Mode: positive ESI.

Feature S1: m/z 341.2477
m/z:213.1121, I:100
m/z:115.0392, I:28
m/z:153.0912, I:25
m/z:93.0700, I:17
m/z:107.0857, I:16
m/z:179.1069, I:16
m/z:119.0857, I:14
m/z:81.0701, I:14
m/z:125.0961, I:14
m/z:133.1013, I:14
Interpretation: Ion formula probably C23H33O2+. Confidence 0.56. It comes off at 10.4 min.
Annotated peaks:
  81.0701 C6H9+
  93.0700 C7H9+
  107.0857 C8H11+
  119.0857 C9H11+
  125.0961 C8H13O+
  153.0912 C9H13O2+
  179.1069 C11H15O2+

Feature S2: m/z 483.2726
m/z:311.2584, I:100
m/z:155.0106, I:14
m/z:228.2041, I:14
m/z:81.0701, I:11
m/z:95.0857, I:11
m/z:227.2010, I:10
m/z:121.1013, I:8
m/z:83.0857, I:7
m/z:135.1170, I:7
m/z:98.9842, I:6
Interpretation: Ion C22H44O9P+, likely [M+H]+ of C22H43O9P; structure open. Class: Glycerophospholipids. Confidence 0.96. It comes off at 10.5 min.
Annotated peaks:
  81.0701 C6H9+
  83.0857 C6H11+
  95.0857 C7H11+
  98.9842 H4O4P+
  121.1013 C9H13+
  135.1170 C10H15+
  155.0106 C3H8O5P+
  227.2010 C14H27O2+
  311.2584 C19H35O3+

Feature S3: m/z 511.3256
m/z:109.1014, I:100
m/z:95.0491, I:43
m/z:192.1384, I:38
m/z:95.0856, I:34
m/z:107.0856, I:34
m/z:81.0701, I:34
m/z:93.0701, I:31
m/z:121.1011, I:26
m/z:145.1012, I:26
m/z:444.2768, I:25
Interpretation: Ion C28H47O8+, likely [M+H]+ of C28H46O8; structure open. Confidence 0.87. It comes off at 10.5 min.
Annotated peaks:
  81.0701 C6H9+
  93.0701 C7H9+
  95.0491 C6H7O+
  95.0856 C7H11+
  107.0856 C8H11+
  109.1014 C8H13+
  121.1011 C9H13+

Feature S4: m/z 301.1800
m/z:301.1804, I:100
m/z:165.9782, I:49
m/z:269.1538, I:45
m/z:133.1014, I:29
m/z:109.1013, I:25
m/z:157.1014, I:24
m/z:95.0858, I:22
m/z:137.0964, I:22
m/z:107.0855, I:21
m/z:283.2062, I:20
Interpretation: Composition C19H25O3+; not identified further. Confidence 1.00. It comes off at 10.6 min.
Annotated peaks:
  95.0858 C7H11+
  107.0855 C8H11+
  109.1013 C8H13+
  137.0964 C9H13O+
  157.1014 C12H13+
  269.1538 C18H21O2+ (CH4O lost)
  301.1804 precursor

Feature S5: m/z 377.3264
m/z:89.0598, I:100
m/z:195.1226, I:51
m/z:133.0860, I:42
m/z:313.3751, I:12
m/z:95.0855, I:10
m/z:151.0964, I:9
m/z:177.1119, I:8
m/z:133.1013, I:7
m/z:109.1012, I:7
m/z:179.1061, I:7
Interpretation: [M+H]+ of C21H44O5; a weak lead is 2-[2-[2-(2-tridecoxyethoxy)ethoxy]ethoxy]ethanol, CCCCCCCCCCCCCOCCOCCOCCOCCO or something close to it. Class: Organooxygen compounds. Confidence 0.59. It comes off at 10.9 min.
Chance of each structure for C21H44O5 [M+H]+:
  59% 2-[2-[2-(2-tridecoxyethoxy)ethoxy]ethoxy]ethanol, CCCCCCCCCCCCCOCCOCCOCCOCCO
  41% not listed
Annotated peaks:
  95.0855 C7H11+
  109.1012 C8H13+
  151.0964 C6H15O4+
  195.1226 C8H19O5+

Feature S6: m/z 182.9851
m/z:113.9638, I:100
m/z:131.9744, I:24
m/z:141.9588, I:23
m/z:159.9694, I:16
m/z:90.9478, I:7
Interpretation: Likely inorganic or metal-containing ion. Confidence 0.80. It comes off at 12.8 min.

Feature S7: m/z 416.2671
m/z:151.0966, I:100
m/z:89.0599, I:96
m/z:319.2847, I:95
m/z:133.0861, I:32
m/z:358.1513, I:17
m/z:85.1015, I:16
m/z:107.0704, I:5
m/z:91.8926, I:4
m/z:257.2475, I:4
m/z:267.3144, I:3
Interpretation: [M+NH4]+ of C18H38O7S; a weak lead is 2-[2-(2-dodecoxyethoxy)ethoxy]ethyl hydrogen sulfate, CCCCCCCCCCCCOCCOCCOCCOS(=O)(=O)O or something close to it. Class: Organic sulfuric acids and derivatives. Confidence 0.69. It comes off at 13.0 min.
Chance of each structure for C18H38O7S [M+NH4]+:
  69% 2-[2-(2-dodecoxyethoxy)ethoxy]ethyl hydrogen sulfate, CCCCCCCCCCCCOCCOCCOCCOS(=O)(=O)O
  31% not listed
Annotated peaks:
  85.1015 C6H13+
  89.0599 C4H9O2+
  107.0704 C4H11O3+
  151.0966 C6H15O4+
  319.2847 C18H39O4+ (H3NO3S lost)

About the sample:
Source given for the study: Ocean Environmental Samples
Acquired on: Q Exactive
Method: Q Exactive LC-MS
Data set: 220420 PlumesBlooms EnvMetabOrbi
Tags: Ocean
Repository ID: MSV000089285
